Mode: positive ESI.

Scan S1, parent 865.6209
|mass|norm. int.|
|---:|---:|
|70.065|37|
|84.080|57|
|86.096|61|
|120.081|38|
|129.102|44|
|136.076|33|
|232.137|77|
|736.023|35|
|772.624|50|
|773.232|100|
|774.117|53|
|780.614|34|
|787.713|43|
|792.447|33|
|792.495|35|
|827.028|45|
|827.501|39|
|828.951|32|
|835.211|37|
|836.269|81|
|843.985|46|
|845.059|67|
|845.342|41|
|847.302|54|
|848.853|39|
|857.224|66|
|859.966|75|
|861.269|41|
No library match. No formula scored well. The spectrum may be mixed. Elutes at 8.8 min. Collision energy 15.

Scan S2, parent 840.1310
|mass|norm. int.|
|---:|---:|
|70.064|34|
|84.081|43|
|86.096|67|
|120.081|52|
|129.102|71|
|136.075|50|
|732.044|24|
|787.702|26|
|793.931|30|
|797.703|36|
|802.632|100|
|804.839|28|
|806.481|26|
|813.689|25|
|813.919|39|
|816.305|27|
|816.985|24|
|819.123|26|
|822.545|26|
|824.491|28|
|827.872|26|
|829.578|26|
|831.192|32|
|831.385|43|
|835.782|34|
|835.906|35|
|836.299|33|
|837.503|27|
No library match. No formula scored well. The spectrum may be mixed. Elutes at 8.1 min. Collision energy 15.

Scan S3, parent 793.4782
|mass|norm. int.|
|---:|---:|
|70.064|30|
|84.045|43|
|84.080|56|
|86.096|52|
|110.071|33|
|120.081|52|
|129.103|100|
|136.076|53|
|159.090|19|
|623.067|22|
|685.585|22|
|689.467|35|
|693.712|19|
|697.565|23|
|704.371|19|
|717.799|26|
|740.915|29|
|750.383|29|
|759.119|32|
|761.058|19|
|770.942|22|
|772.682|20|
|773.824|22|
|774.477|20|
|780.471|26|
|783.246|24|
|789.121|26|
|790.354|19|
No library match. No formula scored well. The spectrum may be mixed. Elutes at 8.3 min. Collision energy 15.

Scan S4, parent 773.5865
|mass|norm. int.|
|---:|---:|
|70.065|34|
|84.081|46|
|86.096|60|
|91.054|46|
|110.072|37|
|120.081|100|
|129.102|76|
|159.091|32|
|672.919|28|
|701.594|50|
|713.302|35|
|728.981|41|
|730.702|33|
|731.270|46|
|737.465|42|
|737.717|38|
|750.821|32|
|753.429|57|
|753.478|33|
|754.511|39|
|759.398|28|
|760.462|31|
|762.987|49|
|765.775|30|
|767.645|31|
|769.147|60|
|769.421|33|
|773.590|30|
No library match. No formula scored well. The spectrum may be mixed. Elutes at 8.3 min. Collision energy 15.

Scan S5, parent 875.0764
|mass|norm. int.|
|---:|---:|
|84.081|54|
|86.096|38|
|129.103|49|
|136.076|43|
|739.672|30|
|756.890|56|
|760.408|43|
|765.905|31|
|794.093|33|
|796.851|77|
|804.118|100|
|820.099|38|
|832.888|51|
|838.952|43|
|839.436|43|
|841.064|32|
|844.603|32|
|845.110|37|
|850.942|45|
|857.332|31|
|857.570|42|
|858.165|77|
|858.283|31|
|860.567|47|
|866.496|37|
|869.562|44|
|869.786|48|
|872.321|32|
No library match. No formula scored well. The spectrum may be mixed. Elutes at 8.5 min. Collision energy 15.

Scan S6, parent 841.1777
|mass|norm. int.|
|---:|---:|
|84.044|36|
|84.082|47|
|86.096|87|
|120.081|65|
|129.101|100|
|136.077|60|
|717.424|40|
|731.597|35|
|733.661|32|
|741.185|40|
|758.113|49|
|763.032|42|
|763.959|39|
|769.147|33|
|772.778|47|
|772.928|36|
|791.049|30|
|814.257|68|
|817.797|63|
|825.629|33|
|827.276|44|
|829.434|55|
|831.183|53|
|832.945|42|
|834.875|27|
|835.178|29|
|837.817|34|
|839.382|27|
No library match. No formula scored well. The spectrum may be mixed. Elutes at 8.8 min. Collision energy 15.

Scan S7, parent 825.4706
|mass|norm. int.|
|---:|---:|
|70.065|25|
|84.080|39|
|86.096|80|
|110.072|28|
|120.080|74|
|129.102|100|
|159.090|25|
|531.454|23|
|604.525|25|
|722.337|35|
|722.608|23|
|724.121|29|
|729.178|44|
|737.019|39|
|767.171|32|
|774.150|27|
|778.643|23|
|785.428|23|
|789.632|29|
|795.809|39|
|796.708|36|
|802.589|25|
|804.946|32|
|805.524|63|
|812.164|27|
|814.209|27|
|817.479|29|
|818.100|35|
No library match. No formula scored well. The spectrum may be mixed. Elutes at 8.5 min. Collision energy 15.

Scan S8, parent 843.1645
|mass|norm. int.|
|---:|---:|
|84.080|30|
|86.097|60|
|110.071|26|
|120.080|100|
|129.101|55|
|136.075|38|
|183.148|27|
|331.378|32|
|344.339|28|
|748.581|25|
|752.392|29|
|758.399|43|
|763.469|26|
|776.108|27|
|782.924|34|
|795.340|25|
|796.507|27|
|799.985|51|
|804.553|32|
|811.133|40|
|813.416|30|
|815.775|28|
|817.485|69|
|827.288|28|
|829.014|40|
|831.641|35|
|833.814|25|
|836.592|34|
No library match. No formula scored well. Losses from the precursor: CH4O to 811.133. The spectrum may be mixed. Elutes at 8.4 min. Collision energy 15.

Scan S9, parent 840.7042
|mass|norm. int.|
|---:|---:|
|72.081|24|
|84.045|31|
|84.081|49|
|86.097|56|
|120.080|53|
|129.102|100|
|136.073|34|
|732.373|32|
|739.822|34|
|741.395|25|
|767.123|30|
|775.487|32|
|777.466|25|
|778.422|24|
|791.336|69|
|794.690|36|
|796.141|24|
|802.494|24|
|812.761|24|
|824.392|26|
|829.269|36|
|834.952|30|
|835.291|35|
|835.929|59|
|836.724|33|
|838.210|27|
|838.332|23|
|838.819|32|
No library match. No formula scored well. The spectrum may be mixed. Elutes at 8.1 min. Collision energy 15.

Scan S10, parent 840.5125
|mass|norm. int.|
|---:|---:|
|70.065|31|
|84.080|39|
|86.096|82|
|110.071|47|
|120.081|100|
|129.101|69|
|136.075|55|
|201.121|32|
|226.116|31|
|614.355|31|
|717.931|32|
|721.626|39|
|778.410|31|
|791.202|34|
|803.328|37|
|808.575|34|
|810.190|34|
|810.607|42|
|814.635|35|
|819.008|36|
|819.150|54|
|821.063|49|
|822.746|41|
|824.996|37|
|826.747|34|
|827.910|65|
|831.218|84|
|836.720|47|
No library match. No formula scored well. The spectrum may be mixed. Elutes at 8.2 min. Collision energy 15.

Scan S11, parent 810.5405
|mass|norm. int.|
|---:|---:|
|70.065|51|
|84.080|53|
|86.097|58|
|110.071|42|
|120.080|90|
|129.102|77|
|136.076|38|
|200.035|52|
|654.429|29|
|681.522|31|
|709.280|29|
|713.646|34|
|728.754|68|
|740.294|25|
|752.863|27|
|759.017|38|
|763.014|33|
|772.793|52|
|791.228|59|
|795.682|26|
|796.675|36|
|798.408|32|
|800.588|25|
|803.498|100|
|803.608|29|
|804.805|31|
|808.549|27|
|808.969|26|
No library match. No formula scored well. The spectrum may be mixed. Elutes at 8.2 min. Collision energy 15.

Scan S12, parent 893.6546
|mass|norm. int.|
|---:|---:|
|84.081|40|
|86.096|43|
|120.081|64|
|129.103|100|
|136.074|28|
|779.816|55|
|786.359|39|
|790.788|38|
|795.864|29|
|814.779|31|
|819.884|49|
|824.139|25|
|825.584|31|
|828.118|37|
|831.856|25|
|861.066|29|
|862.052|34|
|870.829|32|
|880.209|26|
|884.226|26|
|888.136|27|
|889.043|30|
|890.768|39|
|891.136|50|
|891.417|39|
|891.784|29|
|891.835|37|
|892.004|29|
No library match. No formula scored well. Losses from the precursor: C5H8 to 825.584. The spectrum may be mixed. Elutes at 8.5 min. Collision energy 15.

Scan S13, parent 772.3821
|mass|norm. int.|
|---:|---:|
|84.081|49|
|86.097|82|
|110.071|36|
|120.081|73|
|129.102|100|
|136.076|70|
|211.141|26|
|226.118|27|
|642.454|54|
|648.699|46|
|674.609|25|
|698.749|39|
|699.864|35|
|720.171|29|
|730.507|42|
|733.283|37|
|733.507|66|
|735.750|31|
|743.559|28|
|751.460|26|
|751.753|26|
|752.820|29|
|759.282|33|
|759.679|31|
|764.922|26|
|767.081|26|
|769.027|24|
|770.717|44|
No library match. No formula scored well. The spectrum may be mixed. Elutes at 8.1 min. Collision energy 15.

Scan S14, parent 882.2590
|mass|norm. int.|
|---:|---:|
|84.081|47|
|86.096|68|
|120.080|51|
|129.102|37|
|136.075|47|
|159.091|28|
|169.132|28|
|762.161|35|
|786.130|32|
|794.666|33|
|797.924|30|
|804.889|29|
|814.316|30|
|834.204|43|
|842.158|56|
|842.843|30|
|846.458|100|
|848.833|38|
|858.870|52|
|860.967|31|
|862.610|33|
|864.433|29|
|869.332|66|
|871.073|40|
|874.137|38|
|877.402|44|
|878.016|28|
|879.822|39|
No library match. No formula scored well. The spectrum may be mixed. Elutes at 8.6 min. Collision energy 15.

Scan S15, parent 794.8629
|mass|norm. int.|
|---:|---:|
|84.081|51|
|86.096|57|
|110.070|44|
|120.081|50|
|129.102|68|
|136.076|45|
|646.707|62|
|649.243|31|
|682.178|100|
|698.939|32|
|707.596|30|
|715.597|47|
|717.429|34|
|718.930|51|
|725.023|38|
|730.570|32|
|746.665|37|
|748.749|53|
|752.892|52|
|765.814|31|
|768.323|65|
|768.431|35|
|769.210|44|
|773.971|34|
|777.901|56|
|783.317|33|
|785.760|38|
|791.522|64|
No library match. No formula scored well. The spectrum may be mixed. Elutes at 8.6 min. Collision energy 15.

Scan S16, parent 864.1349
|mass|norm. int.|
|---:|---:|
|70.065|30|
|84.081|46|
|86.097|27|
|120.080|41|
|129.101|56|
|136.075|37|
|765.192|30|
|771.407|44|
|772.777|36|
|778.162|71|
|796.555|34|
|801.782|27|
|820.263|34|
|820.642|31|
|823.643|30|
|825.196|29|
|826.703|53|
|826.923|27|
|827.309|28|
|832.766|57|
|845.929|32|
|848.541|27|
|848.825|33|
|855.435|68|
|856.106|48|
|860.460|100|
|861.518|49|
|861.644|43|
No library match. No formula scored well. The spectrum may be mixed. Elutes at 8.0 min. Collision energy 15.

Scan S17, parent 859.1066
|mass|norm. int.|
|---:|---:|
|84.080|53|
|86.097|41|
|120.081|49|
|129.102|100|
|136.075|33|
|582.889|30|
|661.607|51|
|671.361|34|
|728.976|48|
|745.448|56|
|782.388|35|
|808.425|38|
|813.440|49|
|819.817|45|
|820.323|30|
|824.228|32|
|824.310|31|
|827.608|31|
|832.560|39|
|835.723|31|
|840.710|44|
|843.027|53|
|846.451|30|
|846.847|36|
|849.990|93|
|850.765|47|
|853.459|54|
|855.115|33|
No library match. No formula scored well. The spectrum may be mixed. Elutes at 8.4 min. Collision energy 15.

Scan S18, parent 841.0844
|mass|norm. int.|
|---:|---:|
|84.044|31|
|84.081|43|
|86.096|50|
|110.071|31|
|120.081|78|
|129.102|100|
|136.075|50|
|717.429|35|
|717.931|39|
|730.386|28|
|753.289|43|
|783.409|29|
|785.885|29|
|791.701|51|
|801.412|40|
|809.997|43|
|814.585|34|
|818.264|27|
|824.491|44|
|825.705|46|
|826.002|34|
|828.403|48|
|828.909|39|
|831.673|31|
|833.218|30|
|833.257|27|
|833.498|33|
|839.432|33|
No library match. No formula scored well. The spectrum may be mixed. Elutes at 8.6 min. Collision energy 15.

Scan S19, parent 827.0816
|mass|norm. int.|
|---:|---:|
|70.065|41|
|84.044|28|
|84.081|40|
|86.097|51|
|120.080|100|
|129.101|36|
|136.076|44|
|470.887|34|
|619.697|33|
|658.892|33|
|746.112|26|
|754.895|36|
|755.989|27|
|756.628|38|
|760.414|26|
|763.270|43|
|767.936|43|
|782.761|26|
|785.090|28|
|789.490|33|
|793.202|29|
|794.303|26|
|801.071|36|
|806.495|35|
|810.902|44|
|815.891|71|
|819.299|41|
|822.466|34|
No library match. No formula scored well. The spectrum may be mixed. Elutes at 8.4 min. Collision energy 15.

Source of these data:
Mass spectrometer: Waters SYNAPT G2-S
